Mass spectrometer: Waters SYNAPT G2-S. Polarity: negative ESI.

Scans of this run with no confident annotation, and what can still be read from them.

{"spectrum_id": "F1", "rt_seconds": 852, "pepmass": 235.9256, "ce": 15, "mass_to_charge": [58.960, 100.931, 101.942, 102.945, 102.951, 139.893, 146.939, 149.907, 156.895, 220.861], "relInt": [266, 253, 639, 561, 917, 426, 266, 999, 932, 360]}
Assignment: Likely inorganic or metal-containing ion. A better scan would help confirm this. Estimated probability 0.78.

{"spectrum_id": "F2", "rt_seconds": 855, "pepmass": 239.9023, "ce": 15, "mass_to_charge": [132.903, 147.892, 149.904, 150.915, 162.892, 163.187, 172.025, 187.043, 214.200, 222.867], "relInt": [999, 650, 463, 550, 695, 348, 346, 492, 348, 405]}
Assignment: Likely inorganic or metal-containing ion. A better scan would help confirm this. Estimated probability 0.78.

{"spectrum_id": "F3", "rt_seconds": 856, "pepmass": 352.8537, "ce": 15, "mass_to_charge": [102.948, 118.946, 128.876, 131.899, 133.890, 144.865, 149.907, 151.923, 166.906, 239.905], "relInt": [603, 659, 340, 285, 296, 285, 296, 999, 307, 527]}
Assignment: Likely inorganic or metal-containing ion. A better scan would help confirm this. Estimated probability 0.78.

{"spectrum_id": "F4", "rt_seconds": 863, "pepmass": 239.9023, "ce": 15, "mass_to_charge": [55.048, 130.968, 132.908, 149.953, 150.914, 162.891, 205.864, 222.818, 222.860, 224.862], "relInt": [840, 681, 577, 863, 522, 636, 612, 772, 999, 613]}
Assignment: Likely inorganic or metal-containing ion. A better scan would help confirm this. Estimated probability 0.78.

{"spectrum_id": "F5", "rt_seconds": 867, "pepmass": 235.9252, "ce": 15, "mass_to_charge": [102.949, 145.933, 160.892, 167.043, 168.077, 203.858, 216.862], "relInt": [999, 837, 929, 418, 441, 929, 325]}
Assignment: Likely inorganic or metal-containing ion. A better scan would help confirm this. Estimated probability 0.78.

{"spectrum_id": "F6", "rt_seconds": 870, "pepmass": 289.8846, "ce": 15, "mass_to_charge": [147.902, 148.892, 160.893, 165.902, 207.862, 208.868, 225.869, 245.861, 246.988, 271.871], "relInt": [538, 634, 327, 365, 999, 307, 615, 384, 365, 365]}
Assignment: Likely inorganic or metal-containing ion. A better scan would help confirm this. Estimated probability 0.77.

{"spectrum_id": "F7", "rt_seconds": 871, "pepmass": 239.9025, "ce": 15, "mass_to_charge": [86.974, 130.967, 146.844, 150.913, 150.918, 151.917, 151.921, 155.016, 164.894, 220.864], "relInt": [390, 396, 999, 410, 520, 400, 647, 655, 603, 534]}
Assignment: Likely inorganic or metal-containing ion. A better scan would help confirm this. Estimated probability 0.78.

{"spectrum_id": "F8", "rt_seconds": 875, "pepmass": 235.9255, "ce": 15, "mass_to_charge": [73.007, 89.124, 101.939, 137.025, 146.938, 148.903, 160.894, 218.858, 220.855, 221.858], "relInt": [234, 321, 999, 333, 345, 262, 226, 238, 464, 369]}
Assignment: Likely inorganic or metal-containing ion. A better scan would help confirm this. Estimated probability 0.78.

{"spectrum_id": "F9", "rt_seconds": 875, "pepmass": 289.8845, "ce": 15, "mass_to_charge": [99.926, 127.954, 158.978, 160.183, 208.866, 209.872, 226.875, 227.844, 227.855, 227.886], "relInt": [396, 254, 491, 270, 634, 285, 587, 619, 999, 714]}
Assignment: Likely inorganic or metal-containing ion. A better scan would help confirm this. Estimated probability 0.78.

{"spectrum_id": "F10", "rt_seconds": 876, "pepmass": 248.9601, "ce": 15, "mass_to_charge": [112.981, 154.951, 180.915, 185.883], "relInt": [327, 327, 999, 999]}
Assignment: Likely inorganic or metal-containing ion. A better scan would help confirm this. Estimated probability 0.77.

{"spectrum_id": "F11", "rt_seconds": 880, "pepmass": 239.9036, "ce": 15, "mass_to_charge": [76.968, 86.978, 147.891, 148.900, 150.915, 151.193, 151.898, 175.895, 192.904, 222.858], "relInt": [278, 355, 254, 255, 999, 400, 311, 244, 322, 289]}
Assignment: Likely inorganic or metal-containing ion. A better scan would help confirm this. Estimated probability 0.78.

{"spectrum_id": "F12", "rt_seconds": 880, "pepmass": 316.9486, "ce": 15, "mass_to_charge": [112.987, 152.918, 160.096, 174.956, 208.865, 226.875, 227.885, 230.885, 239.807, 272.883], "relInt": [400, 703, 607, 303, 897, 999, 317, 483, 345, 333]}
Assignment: Likely inorganic or metal-containing ion. A better scan would help confirm this. Estimated probability 0.72.

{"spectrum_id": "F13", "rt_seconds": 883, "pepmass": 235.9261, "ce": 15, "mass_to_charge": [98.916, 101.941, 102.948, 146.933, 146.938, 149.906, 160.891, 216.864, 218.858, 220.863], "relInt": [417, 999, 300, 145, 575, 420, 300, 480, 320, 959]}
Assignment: Likely inorganic or metal-containing ion. A better scan would help confirm this. Estimated probability 0.77.

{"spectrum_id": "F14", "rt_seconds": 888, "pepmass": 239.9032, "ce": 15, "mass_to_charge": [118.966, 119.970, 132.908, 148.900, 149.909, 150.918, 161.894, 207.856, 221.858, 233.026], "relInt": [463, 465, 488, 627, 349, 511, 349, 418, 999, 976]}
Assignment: Likely inorganic or metal-containing ion. A better scan would help confirm this. Estimated probability 0.78.

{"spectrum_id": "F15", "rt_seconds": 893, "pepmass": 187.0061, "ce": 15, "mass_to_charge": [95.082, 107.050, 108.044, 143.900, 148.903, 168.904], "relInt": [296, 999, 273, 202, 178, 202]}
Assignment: The ion is C7H7O4S-. A better scan would help confirm this. Some main peaks are unassigned, so the spectrum may be mixed.

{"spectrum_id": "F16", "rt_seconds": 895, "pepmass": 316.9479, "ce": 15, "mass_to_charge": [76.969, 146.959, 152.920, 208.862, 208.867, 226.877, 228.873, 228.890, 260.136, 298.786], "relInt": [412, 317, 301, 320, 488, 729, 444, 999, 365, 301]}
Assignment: Likely inorganic or metal-containing ion. A better scan would help confirm this. Estimated probability 0.76.

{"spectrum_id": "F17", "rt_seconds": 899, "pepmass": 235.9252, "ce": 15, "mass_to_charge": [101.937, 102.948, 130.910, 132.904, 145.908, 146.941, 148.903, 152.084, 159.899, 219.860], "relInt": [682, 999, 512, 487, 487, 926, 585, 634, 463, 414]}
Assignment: Likely inorganic or metal-containing ion. A better scan would help confirm this. Estimated probability 0.78.

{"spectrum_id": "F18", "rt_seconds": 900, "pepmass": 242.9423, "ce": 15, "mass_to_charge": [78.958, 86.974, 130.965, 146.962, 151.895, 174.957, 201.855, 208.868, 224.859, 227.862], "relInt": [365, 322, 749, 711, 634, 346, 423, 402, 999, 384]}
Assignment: Likely inorganic or metal-containing ion. A better scan would help confirm this. Estimated probability 0.78.
